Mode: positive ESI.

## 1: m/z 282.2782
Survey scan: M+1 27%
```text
81.070 <10> [C6H9+]
83.086 <18> [C6H11+]
85.101 <5> [C6H13+]
95.086 <13> [C7H11+]
97.101 <20> [C7H13+]
100.076 <7> [C5H10NO+]
109.101 <10> [C8H13+]
111.081 <6> [C7H11O+]
111.117 <13> [C8H15+]
114.091 <10> [C6H12NO+]
121.101 <8> [C9H13+]
123.117 <6> [C9H15+]
125.096 <5> [C8H13O+]
128.107 <8> [C7H14NO+]
135.116 <14> [C10H15+]
142.122 <6> [C8H16NO+]
149.132 <9> [C11H17+]
163.148 <8>
177.163 <5>
247.241 <29> [C18H31+]
265.252 <24> [C18H33O+]
282.278 <100> [precursor]
```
Tentatively the lipid FA 18:1 amide (C18H35NO, [M+H]+). Confidence 0.63. tR 1058 s. Energy setting: 25.

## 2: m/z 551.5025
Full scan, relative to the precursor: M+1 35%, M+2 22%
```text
81.070 <12> [C6H9+]
83.086 <12> [C6H11+]
85.102 <14> [C6H13+]
95.086 <21> [C7H11+]
97.101 <9> [C7H13+]
109.101 <14> [C8H13+]
111.117 <3> [C8H15+]
123.117 <8> [C9H15+]
125.133 <2> [C9H17+]
137.132 <3> [C10H17+]
137.871 <1>
145.100 <1>
151.148 <2> [C11H19+]
165.163 <1>
239.236 <13>
267.209 <2>
283.992 <1>
383.142 <3>
439.202 <11>
495.265 <18>
495.343 <1>
551.502 <100> [precursor]
```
The ion is C35H67O4+. Likely class: Glycerolipids. Confidence 1.00. tR 1083 s. Energy setting: 25.

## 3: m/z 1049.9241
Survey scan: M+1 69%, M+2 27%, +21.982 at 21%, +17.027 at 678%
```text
81.070 <14> [C6H9+]
93.070 <14> [C7H9+]
95.086 <38> [C7H11+]
107.086 <17> [C8H11+]
109.101 <18> [C8H13+]
119.086 <18> [C9H11+]
121.101 <43> [C9H13+]
123.117 <13> [C9H15+]
133.101 <20> [C10H13+]
137.132 <27> [C10H17+]
145.101 <12> [C11H13+]
147.117 <17> [C11H15+]
171.116 <24> [C13H15+]
175.148 <15> [C13H19+]
177.163 <100> [C13H21+]
185.132 <16> [C14H17+]
189.163 <25> [C14H21+]
203.179 <26> [C15H23+]
347.273 <20> [C26H35+]
537.444 <34>
793.684 <29> [C56H89O2+]
1049.930 <12> [precursor]
```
Tentative composition C72H121O4+. This ion alone may not settle the call. Confidence 0.75. tR 1082 s. Energy setting: 25.

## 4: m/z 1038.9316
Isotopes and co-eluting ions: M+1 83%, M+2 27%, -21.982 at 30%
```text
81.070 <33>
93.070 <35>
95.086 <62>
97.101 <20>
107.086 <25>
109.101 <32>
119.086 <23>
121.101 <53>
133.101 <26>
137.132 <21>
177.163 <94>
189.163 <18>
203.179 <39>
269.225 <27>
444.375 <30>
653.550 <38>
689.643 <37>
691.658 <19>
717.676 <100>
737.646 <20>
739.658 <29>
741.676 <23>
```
By mass alone: 137.132 C10H17+, 133.101 C10H13+, 121.101 C9H13+, 119.086 C9H11+, 109.101 C8H13+, 107.086 C8H11+, 97.101 C7H13+, 95.086 C7H11+, 93.070 C7H9+, 81.070 C6H9+. tR 1064 s. Energy setting: 25.

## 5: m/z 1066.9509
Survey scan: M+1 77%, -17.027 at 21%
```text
81.070 <8> [C6H9+]
93.070 <11> [C7H9+]
95.086 <25> [C7H11+]
107.086 <14> [C8H11+]
109.101 <10> [C8H13+]
119.086 <8> [C9H11+]
121.101 <35> [C9H13+]
123.117 <8> [C9H15+]
133.101 <8> [C10H13+]
135.117 <8> [C10H15+]
137.132 <15> [C10H17+]
145.101 <6> [C11H13+]
147.117 <6> [C11H15+]
149.132 <6> [C11H17+]
171.117 <9> [C13H15+]
175.148 <6> [C13H19+]
177.163 <100> [C13H21+]
189.164 <8> [C14H21+]
347.273 <12> [C26H35+]
444.374 <11> [C33H48+•]
537.445 <14>
793.685 <11> [C56H89O2+]
```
Tentative composition C72H124NO4+. This ion alone may not settle the call. Confidence 0.71. tR 1075 s. Energy setting: 25.

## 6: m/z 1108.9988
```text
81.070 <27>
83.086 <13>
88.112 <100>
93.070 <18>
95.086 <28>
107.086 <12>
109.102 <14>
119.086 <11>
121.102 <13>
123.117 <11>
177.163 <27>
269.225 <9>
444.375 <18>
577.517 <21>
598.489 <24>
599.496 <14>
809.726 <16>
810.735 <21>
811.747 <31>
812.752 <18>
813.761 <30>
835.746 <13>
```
By mass alone: 123.117 C9H15+, 121.102 C9H13+, 119.086 C9H11+, 109.102 C8H13+, 107.086 C8H11+, 95.086 C7H11+, 93.070 C7H9+, 88.112 C5H14N+, 83.086 C6H11+, 81.070 C6H9+. tR 1076 s. Energy setting: 25.

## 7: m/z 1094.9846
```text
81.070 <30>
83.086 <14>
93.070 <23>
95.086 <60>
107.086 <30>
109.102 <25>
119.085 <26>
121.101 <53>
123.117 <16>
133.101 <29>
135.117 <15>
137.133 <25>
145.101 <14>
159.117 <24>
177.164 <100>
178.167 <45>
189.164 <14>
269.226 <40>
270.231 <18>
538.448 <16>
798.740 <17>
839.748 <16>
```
By mass alone: 159.117 C12H15+, 145.101 C11H13+, 137.133 C10H17+, 135.117 C10H15+, 133.101 C10H13+, 123.117 C9H15+, 121.101 C9H13+, 119.085 C9H11+, 109.102 C8H13+, 107.086 C8H11+, 95.086 C7H11+, 93.070 C7H9+, 83.086 C6H11+, 81.070 C6H9+. tR 1071 s. Energy setting: 25.

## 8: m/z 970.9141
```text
81.070 <16> [C6H9+]
83.086 <10> [C6H11+]
85.102 <23> [C6H13+]
88.112 <100> [C5H14N+]
91.055 <8> [C7H7+]
93.070 <8> [C7H9+]
95.086 <16> [C7H11+]
97.102 <9> [C7H13+]
102.128 <13> [C6H16N+]
109.101 <11> [C8H13+]
119.086 <9> [C9H11+]
165.091 <11> [C10H13O2+]
203.179 <8> [C15H23+]
269.227 <8> [C20H29+]
603.535 <16> [C39H71O4+]
621.619 <20> [C41H81O3+]
625.517 <20>
649.515 <8>
649.647 <12>
671.629 <8>
673.648 <13> [C45H85O3+]
697.645 <11>
```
Tentative composition C63H120NO5+. This ion alone may not settle the call. Confidence 0.87. The spectrum may be mixed. tR 1071 s. Energy setting: 25.

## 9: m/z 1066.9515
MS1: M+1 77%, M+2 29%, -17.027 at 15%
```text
81.070 <11> [C6H9+]
93.070 <45> [C7H9+]
95.086 <30> [C7H11+]
107.086 <17> [C8H11+]
109.101 <14> [C8H13+]
119.086 <25> [C9H11+]
121.101 <40> [C9H13+]
123.117 <11> [C9H15+]
133.101 <15> [C10H13+]
135.117 <9> [C10H15+]
137.132 <18> [C10H17+]
145.101 <11> [C11H13+]
147.116 <11> [C11H15+]
171.116 <11> [C13H15+]
175.148 <10> [C13H19+]
177.163 <100> [C13H21+]
189.163 <15> [C14H21+]
203.179 <11> [C15H23+]
347.272 <12> [C26H35+]
444.374 <83> [C33H48+•]
537.446 <16>
793.685 <11> [C56H89O2+]
```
Tentative composition C72H124NO4+. This ion alone may not settle the call. Confidence 0.73. tR 1081 s. Energy setting: 25.

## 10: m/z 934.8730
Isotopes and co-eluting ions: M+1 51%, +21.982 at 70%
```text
81.070 <6> [C6H9+]
83.086 <8> [C6H11+]
85.102 <22> [C6H13+]
88.112 <4>
95.086 <8> [C7H11+]
97.101 <8> [C7H13+]
102.128 <100>
103.131 <3>
109.101 <5> [C8H13+]
111.117 <5> [C8H15+]
123.117 <3>
577.520 <9> [C37H69O4+]
589.520 <4>
591.563 <3>
605.548 <10>
607.599 <8>
619.599 <13>
621.620 <3>
633.583 <17> [C41H77O4+]
635.629 <26>
647.623 <8>
661.645 <24>
```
The ion is C59H116NO6+. This scan alone may not settle the call. Confidence 0.96. tR 1080 s. Energy setting: 25.

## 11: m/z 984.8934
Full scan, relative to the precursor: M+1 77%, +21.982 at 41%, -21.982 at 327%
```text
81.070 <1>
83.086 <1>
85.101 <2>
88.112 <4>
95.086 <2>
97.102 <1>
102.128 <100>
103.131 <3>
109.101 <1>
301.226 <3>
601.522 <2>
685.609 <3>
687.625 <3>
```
Tentative composition C63H118NO6+. Confidence 0.86. tR 1081 s. Energy setting: 25.

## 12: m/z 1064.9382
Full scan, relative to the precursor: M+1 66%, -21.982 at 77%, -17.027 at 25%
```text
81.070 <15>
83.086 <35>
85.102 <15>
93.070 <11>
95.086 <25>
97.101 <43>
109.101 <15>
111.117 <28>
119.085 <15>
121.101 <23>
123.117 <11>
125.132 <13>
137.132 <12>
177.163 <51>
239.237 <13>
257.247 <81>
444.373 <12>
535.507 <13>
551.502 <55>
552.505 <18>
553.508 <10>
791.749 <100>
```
By mass alone: 137.132 C10H17+, 125.132 C9H17+, 123.117 C9H15+, 121.101 C9H13+, 119.085 C9H11+, 111.117 C8H15+, 109.101 C8H13+, 97.101 C7H13+, 95.086 C7H11+, 93.070 C7H9+, 85.102 C6H13+, 83.086 C6H11+, 81.070 C6H9+. tR 1068 s. Energy setting: 25.

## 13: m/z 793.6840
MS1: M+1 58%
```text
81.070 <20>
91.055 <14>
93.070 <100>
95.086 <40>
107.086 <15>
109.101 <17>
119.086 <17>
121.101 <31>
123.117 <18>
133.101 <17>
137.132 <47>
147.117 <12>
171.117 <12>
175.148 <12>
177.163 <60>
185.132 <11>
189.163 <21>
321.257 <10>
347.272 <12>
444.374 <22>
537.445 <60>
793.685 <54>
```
By mass alone: 171.117 C13H15+, 147.117 C11H15+, 137.132 C10H17+, 133.101 C10H13+, 123.117 C9H15+, 121.101 C9H13+, 119.086 C9H11+, 109.101 C8H13+, 107.086 C8H11+, 95.086 C7H11+, 93.070 C7H9+, 91.055 C7H7+, 81.070 C6H9+. tR 1083 s. Energy setting: 25.

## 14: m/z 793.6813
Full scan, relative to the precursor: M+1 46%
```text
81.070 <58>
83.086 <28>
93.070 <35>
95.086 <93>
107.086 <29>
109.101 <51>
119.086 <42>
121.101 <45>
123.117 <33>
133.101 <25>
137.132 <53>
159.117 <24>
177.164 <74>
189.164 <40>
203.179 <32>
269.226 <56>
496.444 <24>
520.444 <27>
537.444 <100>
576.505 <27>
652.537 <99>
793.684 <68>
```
By mass alone: 159.117 C12H15+, 137.132 C10H17+, 133.101 C10H13+, 123.117 C9H15+, 121.101 C9H13+, 119.086 C9H11+, 109.101 C8H13+, 107.086 C8H11+, 95.086 C7H11+, 93.070 C7H9+, 83.086 C6H11+, 81.070 C6H9+. tR 1069 s. Energy setting: 25.

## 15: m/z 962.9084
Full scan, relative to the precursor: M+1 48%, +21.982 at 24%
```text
81.070 <2>
83.086 <2>
85.102 <3>
88.112 <2>
95.086 <3>
97.101 <2>
102.128 <100>
103.131 <3>
109.101 <2>
111.117 <1>
123.117 <1>
265.252 <2>
577.517 <16> [C37H69O4+]
579.529 <1>
605.549 <4>
633.585 <1>
661.613 <6> [C43H81O4+]
663.628 <16> [C43H83O4+]
689.643 <15> [C45H85O4+]
```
Tentative composition C61H120NO6+. Confidence 0.85. tR 1074 s. Energy setting: 25.

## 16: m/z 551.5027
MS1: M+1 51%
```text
81.070 <11> [C6H9+]
83.086 <10> [C6H11+]
85.102 <13> [C6H13+]
95.086 <19> [C7H11+]
97.101 <7> [C7H13+]
99.117 <2> [C7H15+]
109.101 <12> [C8H13+]
111.117 <3> [C8H15+]
121.102 <1> [C9H13+]
123.117 <7> [C9H15+]
125.132 <2> [C9H17+]
137.132 <4> [C10H17+]
137.870 <1>
151.148 <2> [C11H19+]
221.227 <2> [C16H29+]
239.237 <13> [C16H31O+]
301.237 <3> [C17H33O4+]
383.139 <3>
439.203 <9>
495.185 <1>
495.264 <15>
551.502 <100> [precursor]
```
The ion is C35H67O4+. Likely class: Glycerolipids. Confidence 1.00. tR 1066 s. Energy setting: 25.

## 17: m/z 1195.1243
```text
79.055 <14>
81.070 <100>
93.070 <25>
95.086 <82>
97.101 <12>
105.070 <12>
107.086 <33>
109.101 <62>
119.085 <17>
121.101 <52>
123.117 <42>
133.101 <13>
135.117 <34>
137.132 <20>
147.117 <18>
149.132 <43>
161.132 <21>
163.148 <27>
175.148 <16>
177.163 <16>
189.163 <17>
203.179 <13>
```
By mass alone: 163.148 C12H19+, 161.132 C12H17+, 149.132 C11H17+, 147.117 C11H15+, 137.132 C10H17+, 135.117 C10H15+, 133.101 C10H13+, 123.117 C9H15+, 121.101 C9H13+, 119.085 C9H11+, 109.101 C8H13+, 107.086 C8H11+, 105.070 C8H9+, 97.101 C7H13+, 95.086 C7H11+, 93.070 C7H9+, 81.070 C6H9+, 79.055 C6H7+. tR 1082 s. Energy setting: 25.

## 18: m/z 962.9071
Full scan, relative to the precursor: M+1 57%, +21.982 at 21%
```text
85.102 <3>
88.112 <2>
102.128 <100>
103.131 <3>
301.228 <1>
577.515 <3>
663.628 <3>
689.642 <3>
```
Tentative composition C61H120NO6+. Confidence 0.85. tR 1082 s. Energy setting: 25.

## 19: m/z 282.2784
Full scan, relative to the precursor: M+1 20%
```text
81.070 <9> [C6H9+]
83.086 <15> [C6H11+]
95.086 <13> [C7H11+]
97.065 <5> [C6H9O+]
97.101 <21> [C7H13+]
100.076 <8> [C5H10NO+]
107.085 <5> [C8H11+]
109.101 <9> [C8H13+]
111.080 <6> [C7H11O+]
111.117 <12> [C8H15+]
114.091 <10> [C6H12NO+]
121.101 <10> [C9H13+]
123.117 <5> [C9H15+]
125.096 <5> [C8H13O+]
128.106 <7> [C7H14NO+]
135.117 <11> [C10H15+]
142.122 <5> [C8H16NO+]
149.132 <9> [C11H17+]
163.147 <6>
247.241 <26>
265.252 <25>
282.278 <100> [precursor]
```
The ion is C18H36NO+. Likely class: Fatty Acyls. Confidence 1.00. tR 1077 s. Energy setting: 25.

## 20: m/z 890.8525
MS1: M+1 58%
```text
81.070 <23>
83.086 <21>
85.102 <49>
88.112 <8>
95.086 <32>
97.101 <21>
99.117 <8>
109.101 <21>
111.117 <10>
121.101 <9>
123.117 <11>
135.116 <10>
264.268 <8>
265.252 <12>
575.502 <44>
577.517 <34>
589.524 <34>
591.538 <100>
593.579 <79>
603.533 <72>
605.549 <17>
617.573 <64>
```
The ion is C57H112NO5+. This scan alone may not settle the call. tR 1058 s. Energy setting: 25.

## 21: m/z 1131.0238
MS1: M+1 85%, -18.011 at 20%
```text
81.070 <20> [C6H9+]
83.086 <13> [C6H11+]
85.102 <7> [C6H13+]
95.086 <26> [C7H11+]
97.101 <11> [C7H13+]
109.101 <15> [C8H13+]
121.101 <9> [C9H13+]
123.117 <10> [C9H15+]
135.117 <7> [C10H15+]
239.236 <14> [C16H31O+]
265.252 <10>
551.503 <9>
575.502 <39>
577.518 <100>
579.533 <12>
601.518 <16>
603.534 <32>
605.549 <8>
829.727 <17> [C53H97O6+]
831.742 <44> [C53H99O6+]
833.758 <9> [C53H101O6+]
857.757 <60> [C55H101O6+]
```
Tentative composition C71H136NO8+. Confidence 0.67. tR 1059 s. Energy setting: 25.

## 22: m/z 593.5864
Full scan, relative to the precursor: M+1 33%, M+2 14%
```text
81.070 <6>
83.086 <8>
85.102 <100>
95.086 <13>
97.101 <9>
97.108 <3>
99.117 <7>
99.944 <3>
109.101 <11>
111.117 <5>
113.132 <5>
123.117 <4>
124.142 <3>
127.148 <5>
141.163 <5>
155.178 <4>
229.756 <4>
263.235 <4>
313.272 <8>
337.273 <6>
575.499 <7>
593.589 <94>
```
Candidate ion formulas, none certain: C39H77O3+, score 0.55. The first would be C39H76O3 as [M+H]+. If C39H77O3+: peaks explained: 141.163 C10H21+, 127.148 C9H19+, 113.132 C8H17+, 111.117 C8H15+, 109.101 C8H13+, 99.117 C7H15+, 97.101 C7H13+, 95.086 C7H11+, 85.102 C6H13+, 83.086 C6H11+, 81.070 C6H9+. tR 1077 s. Energy setting: 25.

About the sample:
Mass spectrometer: Thermo Q Exactive Plus Orbitrap
This injection: run type: pooled QC; method: positive mode, reversed phase C18; material: Liver; chromatography: Reversed phase; ACQUITY UPLC CSH C18 (100 x 2.1mm,1.7um)
Study: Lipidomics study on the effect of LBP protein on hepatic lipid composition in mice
